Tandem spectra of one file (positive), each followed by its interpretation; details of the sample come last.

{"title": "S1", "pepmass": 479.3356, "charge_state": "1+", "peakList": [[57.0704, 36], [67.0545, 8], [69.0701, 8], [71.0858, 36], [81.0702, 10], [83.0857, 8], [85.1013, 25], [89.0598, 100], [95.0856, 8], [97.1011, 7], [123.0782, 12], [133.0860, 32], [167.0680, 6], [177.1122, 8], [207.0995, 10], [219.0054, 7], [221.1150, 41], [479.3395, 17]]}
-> Low-mass fragments fit 133.0860 C6H13O3+, 97.1011 C7H13+, 95.0856 C7H11+, 89.0598 C4H9O2+, 85.1013 C6H13+, 83.0857 C6H11+, 81.0702 C6H9+, 71.0858 C5H11+, 69.0701 C5H9+, 67.0545 C5H7+, 57.0704 C4H9+. Formula: undetermined. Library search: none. Elutes at 466 s.

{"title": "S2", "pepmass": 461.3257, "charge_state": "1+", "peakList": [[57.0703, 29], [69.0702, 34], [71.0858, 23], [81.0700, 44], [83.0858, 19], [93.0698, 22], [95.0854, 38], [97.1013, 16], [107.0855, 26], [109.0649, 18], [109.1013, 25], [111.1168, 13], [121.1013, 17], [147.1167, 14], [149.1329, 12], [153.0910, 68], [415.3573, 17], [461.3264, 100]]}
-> Ion formula probably C28H45O5+. The call may need more than this one scan. Estimated probability 0.57. Elutes at 464 s.
Fragment ions: 461.3264 C28H45O5+ precursor; 153.0910 C9H13O2+; 149.1329 C11H17+; 147.1167 C11H15+; 121.1013 C9H13+; 111.1168 C8H15+; 109.1013 C8H13+; 109.0649 C7H9O+; 107.0855 C8H11+; 97.1013 C7H13+; 95.0854 C7H11+; 93.0698 C7H9+; 83.0858 C6H11+; 81.0700 C6H9+; 71.0858 C5H11+; 69.0702 C5H9+; 57.0703 C4H9+

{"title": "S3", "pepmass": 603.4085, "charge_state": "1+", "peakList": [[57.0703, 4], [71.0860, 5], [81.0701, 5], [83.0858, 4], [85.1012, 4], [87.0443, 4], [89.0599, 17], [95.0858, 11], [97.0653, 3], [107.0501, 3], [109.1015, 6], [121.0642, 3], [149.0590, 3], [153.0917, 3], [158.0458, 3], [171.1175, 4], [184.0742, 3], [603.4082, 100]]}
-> Ion C30H60NaO10+, likely [M+Na]+ of C30H60O10; structure open. This ion alone may not settle the call. Estimated probability 0.82. Elutes at 466 s.
Fragment ions: 603.4082 C30H60NaO10+ precursor; 171.1175 C13H15+; 153.0917 C9H13O2+; 149.0590 C9H9O2+; 121.0642 C8H9O+; 109.1015 C8H13+; 107.0501 C7H7O+; 97.0653 C6H9O+; 95.0858 C7H11+; 89.0599 C4H9O2+; 87.0443 C4H7O2+; 85.1012 C6H13+; 83.0858 C6H11+; 81.0701 C6H9+; 71.0860 C5H11+; 57.0703 C4H9+

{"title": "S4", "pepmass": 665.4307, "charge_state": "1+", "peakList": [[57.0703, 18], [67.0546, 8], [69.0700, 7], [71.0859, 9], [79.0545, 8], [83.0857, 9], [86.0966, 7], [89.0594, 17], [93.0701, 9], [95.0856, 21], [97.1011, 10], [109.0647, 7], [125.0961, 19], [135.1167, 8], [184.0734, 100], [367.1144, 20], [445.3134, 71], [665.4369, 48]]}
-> Low-mass fragments fit 135.1167 C10H15+, 97.1011 C7H13+, 95.0856 C7H11+, 93.0701 C7H9+, 89.0594 C4H9O2+, 86.0966 C5H12N+, 83.0857 C6H11+, 79.0545 C6H7+, 71.0859 C5H11+, 69.0700 C5H9+, 67.0546 C5H7+, 57.0703 C4H9+. Formula: undetermined. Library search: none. Elutes at 467 s.

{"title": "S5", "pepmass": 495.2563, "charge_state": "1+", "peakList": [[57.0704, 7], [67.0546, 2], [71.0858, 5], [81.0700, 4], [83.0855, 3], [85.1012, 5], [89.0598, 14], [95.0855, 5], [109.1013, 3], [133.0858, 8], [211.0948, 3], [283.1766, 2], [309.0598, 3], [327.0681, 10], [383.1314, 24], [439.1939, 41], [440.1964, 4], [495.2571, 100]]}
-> Ion formula probably C24H40NaO9+. This ion alone may not settle the call. Estimated probability 0.68. Elutes at 468 s.
Fragment ions: 495.2571 C24H40NaO9+ precursor; 439.1939 C20H32NaO9+ (loss of C4H8); 383.1314 C16H24NaO9+ (loss of C8H16); 327.0681 C12H16NaO9+ (loss of C12H24); 309.0598 C12H14NaO8+ (loss of C12H26O); 283.1766 C12H27O7+; 211.0948 C9H16NaO4+; 133.0858 C6H13O3+; 109.1013 C8H13+; 95.0855 C7H11+; 89.0598 C4H9O2+; 85.1012 C6H13+; 83.0855 C6H11+; 81.0700 C6H9+; 71.0858 C5H11+; 67.0546 C5H7+; 57.0704 C4H9+

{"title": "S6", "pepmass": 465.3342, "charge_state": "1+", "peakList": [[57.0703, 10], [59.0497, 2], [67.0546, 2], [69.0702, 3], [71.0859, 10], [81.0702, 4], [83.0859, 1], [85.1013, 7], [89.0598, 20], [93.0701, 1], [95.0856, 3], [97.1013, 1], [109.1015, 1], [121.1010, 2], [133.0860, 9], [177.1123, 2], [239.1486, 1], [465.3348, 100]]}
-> Ion formula probably C29H46NaO3+. A better scan would help confirm this. Estimated probability 0.77. Elutes at 464 s.
Fragment ions: 465.3348 C29H46NaO3+ precursor; 121.1010 C9H13+; 109.1015 C8H13+; 97.1013 C7H13+; 95.0856 C7H11+; 93.0701 C7H9+; 85.1013 C6H13+; 83.0859 C6H11+; 81.0702 C6H9+; 71.0859 C5H11+; 69.0702 C5H9+; 67.0546 C5H7+; 59.0497 C3H7O+; 57.0703 C4H9+
Structure candidates for C29H46O3 [M+Na]+, most likely first: Testosterone decanoate, CCCCCCCCCC(=O)OC1CCC2C3CCC4=CC(=O)CCC4(C)C3CCC12C 6%; CC(=O)Oc1cc(C)c2c(c1)C=CC(C)(CCCC(C)CCCC(C)CCCC(C)C)O2 3%; Nandrolone undecanoate, CCCCCCCCCCC(=O)OC1CCC2C3CCC4=CC(=O)CCC4C3CCC12C 3%; none of these 88%

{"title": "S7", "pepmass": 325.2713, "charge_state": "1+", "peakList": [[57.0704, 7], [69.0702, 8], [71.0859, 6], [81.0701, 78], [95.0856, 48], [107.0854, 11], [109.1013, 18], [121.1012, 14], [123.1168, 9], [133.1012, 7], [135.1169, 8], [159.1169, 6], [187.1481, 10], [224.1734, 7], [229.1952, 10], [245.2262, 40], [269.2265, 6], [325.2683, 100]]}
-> Low-mass fragments fit 123.1168 C9H15+, 121.1012 C9H13+, 109.1013 C8H13+, 107.0854 C8H11+, 95.0856 C7H11+, 81.0701 C6H9+, 71.0859 C5H11+, 69.0702 C5H9+, 57.0704 C4H9+. Formula candidates: C18H38NaO3+ (84% of fragment height). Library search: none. Elutes at 466 s.

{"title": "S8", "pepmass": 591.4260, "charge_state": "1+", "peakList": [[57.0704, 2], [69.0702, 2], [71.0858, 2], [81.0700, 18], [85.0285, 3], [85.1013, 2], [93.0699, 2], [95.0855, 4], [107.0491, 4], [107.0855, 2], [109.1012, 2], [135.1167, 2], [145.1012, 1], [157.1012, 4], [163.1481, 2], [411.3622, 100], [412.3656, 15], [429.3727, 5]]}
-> Tentatively CCC(CCC(C)C1CCC2C3C(=O)C=C4CC(OC5OC(CO)C(O)C(O)C5O)CCC4(C)C3CCC12C)C(C)C or a related isomer (C35H58O7, [M+H]+). Estimated probability 0.67. Elutes at 466 s.
Fragment ions: 429.3727 C29H49O2+ (loss of C6H10O5); 411.3622 C29H47O+ (loss of C6H12O6); 95.0855 C7H11+; 81.0700 C6H9+
Structure candidates for C35H58O7 [M+H]+, most likely first: CCC(CCC(C)C1CCC2C3C(=O)C=C4CC(OC5OC(CO)C(O)C(O)C5O)CCC4(C)C3CCC12C)C(C)C 67%; none of these 33%

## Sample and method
MS platform: Q Exactive
Study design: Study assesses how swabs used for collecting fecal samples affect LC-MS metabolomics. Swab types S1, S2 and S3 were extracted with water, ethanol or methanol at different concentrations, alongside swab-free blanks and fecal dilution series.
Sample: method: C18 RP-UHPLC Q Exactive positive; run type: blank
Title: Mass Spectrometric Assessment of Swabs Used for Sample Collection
